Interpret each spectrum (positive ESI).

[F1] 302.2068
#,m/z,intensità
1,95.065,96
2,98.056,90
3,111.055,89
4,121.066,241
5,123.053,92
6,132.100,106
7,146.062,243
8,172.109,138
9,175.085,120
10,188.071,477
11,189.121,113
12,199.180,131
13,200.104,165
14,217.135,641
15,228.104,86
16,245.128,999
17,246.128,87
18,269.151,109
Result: Tentative composition C14H28N3O4+. This spectrum alone may not be enough to confirm it. Much of the strong signal is not assigned to this ion. Retention 0.8 min.

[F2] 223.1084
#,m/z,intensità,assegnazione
1,103.055,90,C8H7+ (C3H8N2O3 lost)
2,109.076,63,C6H9N2+ (C5H6O3 lost)
3,119.051,199,
4,120.060,108,
5,120.082,999,C8H10N+ (C3H5NO3 lost)
6,121.112,73,
7,123.047,132,
8,135.069,65,
9,136.052,83,
10,136.076,426,C8H10NO+ (C3H5NO2 lost)
11,137.084,66,
12,147.046,127,
13,148.078,300,
14,162.063,52,
15,164.109,53,
16,176.091,61,
17,179.074,66,
18,204.084,75,
Result: Likely formula C11H14N2O3 ([M+H]+, ion C11H15N2O3+). A better scan would help confirm this. Retention 1.0 min.
Structure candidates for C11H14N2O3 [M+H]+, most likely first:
- Glycyl-phenylalanine, NCC(=O)NC(Cc1ccccc1)C(=O)O, p=0.25
- 2-(methylcarbamoylamino)-3-phenylpropanoic acid, CNC(=O)NC(Cc1ccccc1)C(=O)O, p=0.04
- none of these, p=0.71

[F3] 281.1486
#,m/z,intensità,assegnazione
1,107.055,74,
2,110.076,105,
3,112.044,74,
4,116.068,98,
5,119.051,286,
6,120.080,115,C8H10N+ (C6H11NO4 lost)
7,121.066,148,C8H9O+ (C6H12N2O3 lost)
8,122.073,91,
9,123.082,81,
10,136.076,999,C8H10NO+ (C6H11NO3 lost)
11,137.079,107,
12,166.054,107,
13,169.135,77,
14,182.081,142,C9H12NO3+ (C5H9NO lost)
15,215.142,94,
16,218.122,127,
17,251.091,74,
18,264.116,113,
Result: Likely formula C14H20N2O4 ([M+H]+, ion C14H21N2O4+). Class: Carboxylic acids and derivatives. Retention 0.7 min.
Structure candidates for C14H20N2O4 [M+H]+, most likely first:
- Tyrosyl-Valine, CC(C)C(NC(=O)C(N)Cc1ccc(O)cc1)C(=O)O, p=0.05
- CCCC(NC(=O)C(N)Cc1ccc(O)cc1)C(=O)O (in silico), p=0.04
- CCCC(N)C(=O)NC(Cc1ccc(O)cc1)C(=O)O, p=0.03
- none of these, p=0.88

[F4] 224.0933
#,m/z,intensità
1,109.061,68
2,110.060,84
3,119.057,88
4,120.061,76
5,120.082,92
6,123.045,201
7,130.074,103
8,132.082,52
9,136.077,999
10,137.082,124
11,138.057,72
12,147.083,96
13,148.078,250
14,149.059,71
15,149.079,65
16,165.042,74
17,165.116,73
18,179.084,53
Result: By mass alone: 132.082 C9H10N+, 120.082 C8H10N+. Retention 1.2 min.

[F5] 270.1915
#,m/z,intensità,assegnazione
1,96.084,14,
2,98.062,83,
3,110.060,16,
4,112.092,20,
5,113.107,30,
6,121.066,16,
7,138.127,51,C9H16N+ (C3H8N4O2 lost)
8,141.102,64,C7H13N2O+ (C5H11N3O lost)
9,166.094,16,
10,166.125,81,
11,182.147,15,
12,183.150,582,C10H19N2O+ (C2H5N3O lost)
13,184.152,56,
14,210.161,13,
15,211.145,999,C11H19N2O2+ (CH5N3 lost)
16,212.148,180,
17,253.164,51,
18,270.189,155,
Result: [M+H]+ of C12H23N5O2; a weak lead is cyclo(L-Leu-Arg), CC(C)CC1NC(=O)C(CCCNC(=N)N)NC1=O or something close to it. Class: Carboxylic acids and derivatives. Retention 0.9 min.
Structure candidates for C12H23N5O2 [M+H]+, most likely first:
- cyclo(L-Leu-Arg), CC(C)CC1NC(=O)C(CCCNC(=N)N)NC1=O, p=0.63
- CCC(C)C1NC(=O)C(CCCNC(=N)N)NC1=O (in silico), p=0.05
- none of these, p=0.32

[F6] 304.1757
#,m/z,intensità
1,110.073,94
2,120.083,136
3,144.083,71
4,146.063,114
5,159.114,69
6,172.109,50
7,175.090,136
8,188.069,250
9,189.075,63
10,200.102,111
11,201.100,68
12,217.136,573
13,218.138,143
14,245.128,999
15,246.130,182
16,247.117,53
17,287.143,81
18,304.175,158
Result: Composition C15H22N5O2+; not identified further. A better scan would help confirm this. Retention 0.9 min.

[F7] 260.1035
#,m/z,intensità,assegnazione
1,103.056,205,
2,116.074,143,
3,120.059,61,
4,120.081,741,C8H10N+ (C5H4N2O3 lost)
5,130.064,240,C9H8N+ (C4H6N2O3 lost)
6,145.078,213,
7,155.061,263,C10H7N2+ (C3H7NO3 lost)
8,156.053,66,
9,157.074,78,
10,172.082,74,
11,173.076,227,
12,175.121,76,
13,183.058,303,
14,197.120,82,
15,201.066,999,C11H9N2O2+ (C2H5NO lost)
16,202.044,116,
17,202.065,205,
18,211.081,86,
Result: Likely formula C13H13N3O3 ([M+H]+, ion C13H14N3O3+). A better scan would help confirm this. Retention 2.4 min.
Structure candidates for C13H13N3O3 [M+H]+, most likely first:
- 2-acetamido-3-quinoxalin-2-ylpropanoic acid, CC(=O)NC(Cc1cnc2ccccc2n1)C(=O)O, p=0.08
- CC(=O)NC(Cc1ncnc2ccccc12)C(=O)O (in silico), p=0.04
- none of these, p=0.88

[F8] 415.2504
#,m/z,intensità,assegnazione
1,98.093,50,
2,122.071,59,C6H8N3+
3,138.055,61,C7H8NO2+
4,157.098,133,C7H13N2O2+
5,159.078,55,
6,167.084,82,
7,173.128,63,C8H17N2O2+
8,183.151,101,
9,185.093,53,C8H13N2O3+
10,215.142,79,C15H19O+
11,229.092,77,C8H13N4O4+ (C11H22O2 lost)
12,229.157,999,C11H21N2O3+ (C8H14N2O3 lost)
13,230.098,52,
14,230.156,108,
15,245.176,55,C13H25O4+ (C6H10N4O2 lost)
16,247.089,73,
17,247.113,103,
18,316.175,55,C15H26NO6+ (C4H9N3 lost)
Result: Likely formula C19H34N4O6 ([M+H]+, ion C19H35N4O6+). A better scan would help confirm this. Retention 2.4 min.

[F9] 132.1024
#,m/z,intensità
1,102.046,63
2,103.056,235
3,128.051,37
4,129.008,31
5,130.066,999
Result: Tentative composition C6H14NO2+. Much of the strong signal is not assigned to this ion. Retention 0.7 min.

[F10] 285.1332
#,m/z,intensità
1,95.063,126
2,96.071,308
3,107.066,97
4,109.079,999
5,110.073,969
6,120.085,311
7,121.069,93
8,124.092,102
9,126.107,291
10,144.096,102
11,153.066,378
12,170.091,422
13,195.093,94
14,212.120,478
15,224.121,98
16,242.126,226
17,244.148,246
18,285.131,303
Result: Unknown. Retention 0.8 min.

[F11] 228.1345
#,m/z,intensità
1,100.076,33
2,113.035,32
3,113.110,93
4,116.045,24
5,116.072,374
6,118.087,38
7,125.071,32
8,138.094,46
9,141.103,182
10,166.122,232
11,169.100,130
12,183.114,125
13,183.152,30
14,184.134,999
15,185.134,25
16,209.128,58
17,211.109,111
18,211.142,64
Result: Tentative composition C10H18N3O3+. This spectrum alone may not be enough to confirm it. Retention 0.8 min.

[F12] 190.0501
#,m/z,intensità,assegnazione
1,116.051,154,C8H6N+ (C2H2O3 lost)
2,134.060,33,
3,144.045,138,C9H6NO+ (CH2O2 lost)
4,145.050,15,
5,162.056,999,C9H8NO2+ (CO lost)
6,163.060,107,
7,190.052,12,C10H8NO3+ (precursor)
Result: [M+H]+ of C10H7NO3, probably Kynurenic acid, O=C(O)c1cc(=O)c2ccccc2[nH]1. Class: Quinolines and derivatives. Retention 1.2 min.
Structure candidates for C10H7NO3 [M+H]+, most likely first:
- Kynurenic acid, O=C(O)c1cc(=O)c2ccccc2[nH]1, p=0.80
- 8-hydroxy-2-quinolinecarboxylic acid, O=C(O)c1ccc2cccc(O)c2n1, p=0.05
- none of these, p=0.15

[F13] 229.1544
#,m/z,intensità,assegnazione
1,100.077,285,C5H10NO+ (C6H11NO2 lost)
2,113.035,89,C4H5N2O2+ (C7H16O lost)
3,113.111,114,
4,116.073,139,
5,130.070,92,
6,132.105,62,
7,141.104,225,
8,148.109,70,
9,166.124,293,C10H16NO+ (CH5NO2 lost)
10,167.128,78,
11,169.096,76,C8H13N2O2+ (C3H8O lost)
12,184.087,61,
13,184.134,999,C10H18NO2+ (CH3NO lost)
14,185.140,103,
15,196.060,61,
16,211.115,77,
17,211.146,71,C11H19N2O2+ (H2O lost)
18,229.154,79,C11H21N2O3+ (precursor)
Result: Tentative composition C11H21N2O3+. Class: Carboxylic acids and derivatives. Retention 0.6 min.

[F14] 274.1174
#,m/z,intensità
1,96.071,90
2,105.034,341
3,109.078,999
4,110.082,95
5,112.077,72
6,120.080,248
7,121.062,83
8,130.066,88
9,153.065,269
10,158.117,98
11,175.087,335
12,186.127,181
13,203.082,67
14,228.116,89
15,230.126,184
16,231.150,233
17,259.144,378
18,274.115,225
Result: Tentative composition C14H16N3O3+. Retention 0.7 min.

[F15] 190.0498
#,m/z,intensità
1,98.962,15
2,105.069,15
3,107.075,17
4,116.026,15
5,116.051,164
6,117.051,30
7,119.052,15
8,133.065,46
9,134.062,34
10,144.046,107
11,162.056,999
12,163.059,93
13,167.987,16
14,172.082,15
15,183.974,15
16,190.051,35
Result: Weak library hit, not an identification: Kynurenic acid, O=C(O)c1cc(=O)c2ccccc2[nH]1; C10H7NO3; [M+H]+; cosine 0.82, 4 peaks. Candidate ion formulas, none certain: C10H8NO3+ (score 0.95, explains 40%). The first would be C10H7NO3 as [M+H]+. Under C10H8NO3+: assigned ions: 162.056 C9H8NO2+, 144.046 C9H6NO+. Losses from the precursor: CO to 162.056, CH2O2 to 144.046. Retention 1.8 min.

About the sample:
Source given for the study: animalia
MS platform: maXis
Preparation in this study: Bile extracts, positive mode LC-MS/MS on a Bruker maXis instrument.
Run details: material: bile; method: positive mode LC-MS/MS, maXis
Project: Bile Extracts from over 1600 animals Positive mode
